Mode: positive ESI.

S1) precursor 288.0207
m/z 92.0499 Th, 14 C6H6N+ | 93.0532 Th, 16 | 108.0447 Th, 41 C6H6NO+ | 109.0480 Th, 45 | 110.0603 Th, 5 C6H8NO+ | 111.0636 Th, 5 | 132.0137 Th, 4 | 133.0178 Th, 3 | 156.0113 Th, 79 C6H6NO2S+ | 157.0148 Th, 100 | 158.0066 Th, 10 | 159.0103 Th, 13 C4H5N3O2S+• | 288.0201 Th, 32 C10H11ClN3O3S+ precursor.
Assignment: Ion formula C10H11ClN3O3S+; adduct and structure open. (p = 0.92). Retention time: 4.8 min.

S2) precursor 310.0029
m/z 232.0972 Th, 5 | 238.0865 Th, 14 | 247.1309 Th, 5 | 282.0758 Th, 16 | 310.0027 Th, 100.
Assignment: Best ion formula, uncertain: C10H10ClN3NaO3S+. Another ion of the same compound would help confirm this. Retention time: 4.9 min.

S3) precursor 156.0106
m/z 78.0345 Th, 2 | 80.0500 Th, 4 | 92.0500 Th, 62 C6H6N+ | 94.0071 Th, 2 | 96.0447 Th, 6 C5H6NO+ | 96.0817 Th, 2 | 108.0447 Th, 100 C6H6NO+ | 110.0604 Th, 45 | 113.1073 Th, 3 | 114.0553 Th, 25 | 135.1617 Th, 2 | 138.0553 Th, 2 | 138.0911 Th, 2 | 156.0115 Th, 9 C6H6NO2S+ precursor.
Assignment: C6H6NO2S+; most likely C6H5NO2S as [M+H]+. No structure assigned. (p = 0.85). Retention time: 4.9 min.

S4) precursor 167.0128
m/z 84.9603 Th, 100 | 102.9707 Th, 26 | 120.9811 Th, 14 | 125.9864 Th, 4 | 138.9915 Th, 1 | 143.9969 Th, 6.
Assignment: Likely inorganic or metal-containing ion. (p = 0.80). Retention time: 5.8 min.

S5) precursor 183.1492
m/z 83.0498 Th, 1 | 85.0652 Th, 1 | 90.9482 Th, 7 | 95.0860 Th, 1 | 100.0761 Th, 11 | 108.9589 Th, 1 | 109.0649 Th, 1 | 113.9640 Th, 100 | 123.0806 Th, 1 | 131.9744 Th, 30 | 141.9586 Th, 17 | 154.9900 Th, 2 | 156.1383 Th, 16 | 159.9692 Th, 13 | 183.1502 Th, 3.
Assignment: Best ion formula, uncertain: C10H19N2O+. This spectrum alone may not be enough to confirm it. Some main peaks are unassigned, so the spectrum may be mixed. Retention time: 5.8 min.

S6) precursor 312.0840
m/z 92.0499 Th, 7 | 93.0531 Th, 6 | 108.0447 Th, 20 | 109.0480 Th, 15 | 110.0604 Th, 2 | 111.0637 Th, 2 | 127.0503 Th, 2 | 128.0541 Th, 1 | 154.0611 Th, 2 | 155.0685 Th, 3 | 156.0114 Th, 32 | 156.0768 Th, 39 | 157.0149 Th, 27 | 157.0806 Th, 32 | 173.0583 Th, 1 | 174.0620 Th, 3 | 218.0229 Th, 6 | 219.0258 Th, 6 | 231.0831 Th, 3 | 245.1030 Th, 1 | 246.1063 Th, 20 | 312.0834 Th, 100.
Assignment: Tentatively Sulfadimethoxine, COc1cc(NS(=O)(=O)c2ccc(N)cc2)nc(OC)n1 (C12H14N4O4S, [M+H]+). The selected precursor is its M+1 isotope peak. (p = 0.56). Retention time: 6.2 min.

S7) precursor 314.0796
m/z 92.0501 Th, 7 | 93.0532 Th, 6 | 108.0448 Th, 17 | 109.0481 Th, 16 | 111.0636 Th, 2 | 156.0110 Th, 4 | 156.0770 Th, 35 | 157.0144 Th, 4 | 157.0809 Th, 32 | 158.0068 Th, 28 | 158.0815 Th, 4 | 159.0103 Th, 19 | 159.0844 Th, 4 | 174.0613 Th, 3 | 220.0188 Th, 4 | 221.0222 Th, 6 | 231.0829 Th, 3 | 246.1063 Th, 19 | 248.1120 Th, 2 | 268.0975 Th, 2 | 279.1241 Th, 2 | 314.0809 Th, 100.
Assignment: Not annotated. Retention time: 6.2 min.

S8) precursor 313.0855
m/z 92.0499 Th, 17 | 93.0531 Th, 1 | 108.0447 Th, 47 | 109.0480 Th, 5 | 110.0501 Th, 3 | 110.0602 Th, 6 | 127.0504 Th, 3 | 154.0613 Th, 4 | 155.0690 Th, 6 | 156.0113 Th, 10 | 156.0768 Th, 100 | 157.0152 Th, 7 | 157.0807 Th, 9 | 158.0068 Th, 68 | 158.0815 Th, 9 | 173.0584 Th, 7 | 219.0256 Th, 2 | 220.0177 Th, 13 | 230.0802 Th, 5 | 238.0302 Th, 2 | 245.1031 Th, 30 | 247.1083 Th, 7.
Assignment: Unassigned. Retention time: 6.2 min.

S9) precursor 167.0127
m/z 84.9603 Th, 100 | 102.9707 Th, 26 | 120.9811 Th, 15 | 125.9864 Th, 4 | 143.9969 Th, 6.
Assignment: Likely inorganic or metal-containing ion. (p = 0.80). Retention time: 6.3 min.

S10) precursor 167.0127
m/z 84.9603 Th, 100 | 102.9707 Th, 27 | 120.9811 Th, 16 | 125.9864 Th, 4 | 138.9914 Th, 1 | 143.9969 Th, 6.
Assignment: Likely inorganic or metal-containing ion. (p = 0.80). Retention time: 7.3 min.

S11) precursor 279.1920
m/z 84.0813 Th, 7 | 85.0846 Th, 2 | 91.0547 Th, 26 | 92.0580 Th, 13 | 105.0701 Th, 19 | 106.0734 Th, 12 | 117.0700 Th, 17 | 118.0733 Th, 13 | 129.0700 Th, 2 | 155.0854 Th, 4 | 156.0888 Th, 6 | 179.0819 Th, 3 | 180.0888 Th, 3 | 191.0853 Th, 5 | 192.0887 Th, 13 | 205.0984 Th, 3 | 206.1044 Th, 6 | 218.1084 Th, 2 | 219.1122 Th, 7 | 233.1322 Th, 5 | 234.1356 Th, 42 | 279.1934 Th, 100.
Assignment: Losses from the precursor: C2H7N to 234.1356. Retention time: 7.4 min.

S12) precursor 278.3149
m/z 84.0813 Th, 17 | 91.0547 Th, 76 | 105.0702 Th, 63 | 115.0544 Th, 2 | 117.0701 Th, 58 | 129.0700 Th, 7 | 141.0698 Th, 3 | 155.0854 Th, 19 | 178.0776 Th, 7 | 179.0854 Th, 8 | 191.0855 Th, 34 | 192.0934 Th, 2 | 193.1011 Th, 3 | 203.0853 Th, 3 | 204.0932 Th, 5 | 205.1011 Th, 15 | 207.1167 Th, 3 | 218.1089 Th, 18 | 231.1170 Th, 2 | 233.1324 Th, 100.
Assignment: Unassigned. Retention time: 7.4 min.

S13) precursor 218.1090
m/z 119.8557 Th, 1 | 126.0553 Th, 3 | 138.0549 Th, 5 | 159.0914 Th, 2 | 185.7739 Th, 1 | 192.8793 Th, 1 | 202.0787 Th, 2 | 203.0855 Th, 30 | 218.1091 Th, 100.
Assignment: Candidate ion formulas, none certain: C12H13FN3+, score 0.09. Retention time: 7.4 min.

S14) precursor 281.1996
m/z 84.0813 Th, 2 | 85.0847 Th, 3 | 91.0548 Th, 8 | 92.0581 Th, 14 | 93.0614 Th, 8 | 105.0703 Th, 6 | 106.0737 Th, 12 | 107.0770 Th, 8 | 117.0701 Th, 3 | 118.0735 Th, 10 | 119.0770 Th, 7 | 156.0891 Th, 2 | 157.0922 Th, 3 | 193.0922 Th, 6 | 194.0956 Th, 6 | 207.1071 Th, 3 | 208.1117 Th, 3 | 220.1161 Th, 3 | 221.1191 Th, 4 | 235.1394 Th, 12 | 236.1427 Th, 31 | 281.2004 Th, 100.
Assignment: Losses from the precursor: C2H7N to 236.1427. Retention time: 7.5 min.

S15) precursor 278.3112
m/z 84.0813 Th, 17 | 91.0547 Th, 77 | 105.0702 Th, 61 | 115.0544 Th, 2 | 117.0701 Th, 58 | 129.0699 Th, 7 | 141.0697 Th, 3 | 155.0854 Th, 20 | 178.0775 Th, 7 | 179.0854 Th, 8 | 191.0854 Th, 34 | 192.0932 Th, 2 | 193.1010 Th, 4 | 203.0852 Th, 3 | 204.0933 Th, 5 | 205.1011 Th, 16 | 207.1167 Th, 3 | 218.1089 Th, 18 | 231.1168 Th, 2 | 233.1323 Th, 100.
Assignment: No annotation. Retention time: 7.5 min.

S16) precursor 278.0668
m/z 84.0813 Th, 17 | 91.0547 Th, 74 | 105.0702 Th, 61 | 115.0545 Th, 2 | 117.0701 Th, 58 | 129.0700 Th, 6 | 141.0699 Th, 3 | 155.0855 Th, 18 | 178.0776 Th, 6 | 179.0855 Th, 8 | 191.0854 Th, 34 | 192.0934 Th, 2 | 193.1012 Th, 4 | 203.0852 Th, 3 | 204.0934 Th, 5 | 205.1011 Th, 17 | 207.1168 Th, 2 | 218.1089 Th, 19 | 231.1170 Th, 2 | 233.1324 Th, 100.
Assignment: Unassigned. Retention time: 7.5 min.

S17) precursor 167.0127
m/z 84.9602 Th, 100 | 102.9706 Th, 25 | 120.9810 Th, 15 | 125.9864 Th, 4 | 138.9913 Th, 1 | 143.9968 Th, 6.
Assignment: Likely inorganic or metal-containing ion. (p = 0.80). Retention time: 8.2 min.

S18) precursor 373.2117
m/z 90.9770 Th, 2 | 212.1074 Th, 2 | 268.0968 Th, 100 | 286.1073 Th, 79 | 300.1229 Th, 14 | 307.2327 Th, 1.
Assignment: Candidate ion formulas, none certain: C21H29N2O4+, score 0.33. Retention time: 8.8 min.

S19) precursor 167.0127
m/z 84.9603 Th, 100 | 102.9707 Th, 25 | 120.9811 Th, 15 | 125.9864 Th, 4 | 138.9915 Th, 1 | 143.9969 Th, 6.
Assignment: Likely inorganic or metal-containing ion. (p = 0.80). Retention time: 8.9 min.

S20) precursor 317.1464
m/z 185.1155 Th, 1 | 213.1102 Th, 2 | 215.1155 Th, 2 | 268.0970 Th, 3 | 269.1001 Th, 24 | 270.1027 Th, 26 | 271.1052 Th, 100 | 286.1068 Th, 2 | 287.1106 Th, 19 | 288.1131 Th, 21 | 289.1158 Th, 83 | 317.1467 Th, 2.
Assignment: Losses from the precursor: C2H4 to 289.1158, C2H6O to 271.1052. Retention time: 9.5 min.

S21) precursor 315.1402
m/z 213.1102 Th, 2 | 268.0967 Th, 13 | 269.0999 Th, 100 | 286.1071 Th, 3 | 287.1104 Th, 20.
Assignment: Losses from the precursor: C2H4 to 287.1104, C2H6O to 269.0999. Retention time: 9.5 min.

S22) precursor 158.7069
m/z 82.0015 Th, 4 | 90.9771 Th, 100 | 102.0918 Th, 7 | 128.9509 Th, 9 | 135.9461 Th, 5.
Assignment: Likely inorganic or metal-containing ion. (p = 0.80). Retention time: 9.5 min.

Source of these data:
Acquired on: Q Exactive
Study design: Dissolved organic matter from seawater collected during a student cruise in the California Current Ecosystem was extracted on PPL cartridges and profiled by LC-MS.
Run type: pooled QC
Project: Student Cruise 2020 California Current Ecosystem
